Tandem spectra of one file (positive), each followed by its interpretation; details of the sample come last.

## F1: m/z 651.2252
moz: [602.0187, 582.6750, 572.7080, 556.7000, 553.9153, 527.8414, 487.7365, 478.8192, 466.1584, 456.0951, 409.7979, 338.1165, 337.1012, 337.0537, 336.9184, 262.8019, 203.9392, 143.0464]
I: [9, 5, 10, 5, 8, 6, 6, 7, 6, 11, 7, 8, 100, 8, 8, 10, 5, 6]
label: [null, null, null, null, null, null, null, null, null, null, null, null, null, null, null, null, null, "C8H8NaO+"]
Result: Best ion formula, uncertain: C36H36NaO10+. A better scan would help confirm this. It comes off at 11 s.

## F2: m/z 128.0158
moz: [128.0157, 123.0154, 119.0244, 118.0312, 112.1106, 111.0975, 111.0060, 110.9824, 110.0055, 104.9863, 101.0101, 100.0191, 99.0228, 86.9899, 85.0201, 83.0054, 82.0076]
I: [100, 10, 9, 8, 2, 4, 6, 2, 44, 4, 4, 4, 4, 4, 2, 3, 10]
label: ["precursor", null, null, null, null, null, null, null, "C5H4NS+ (loss of H2O)", null, null, null, null, "C3H3OS+ (loss of C2H3N)", null, null, null]
Result: C5H6NOS+; most likely C5H5NOS as [M+H]+. No structure assigned. A better scan would help confirm this. It comes off at 12 s.
Structure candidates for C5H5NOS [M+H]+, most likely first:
Pyrithione, On1ccccc1=S 0.30
3-sulfanyl-1H-pyridin-2-one, O=c1[nH]cccc1S 0.05
5-sulfanyl-1H-pyridin-2-one, O=c1ccc(S)c[nH]1 0.03
not listed 0.62

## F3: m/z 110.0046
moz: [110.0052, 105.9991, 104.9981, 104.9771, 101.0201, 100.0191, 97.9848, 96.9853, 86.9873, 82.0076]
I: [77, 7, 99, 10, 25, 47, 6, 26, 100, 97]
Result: Best ion formula, uncertain: C5H4NS+. This ion alone may not settle the call. Some main peaks are unassigned, so the spectrum may be mixed. It comes off at 12 s.

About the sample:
Species: Homo sapiens
MS platform: maXis
Study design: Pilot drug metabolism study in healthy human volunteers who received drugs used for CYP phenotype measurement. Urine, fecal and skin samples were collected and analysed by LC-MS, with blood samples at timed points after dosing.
Material: feces
Clinical group: healthy
Dataset: DrugMetabolism
Tags: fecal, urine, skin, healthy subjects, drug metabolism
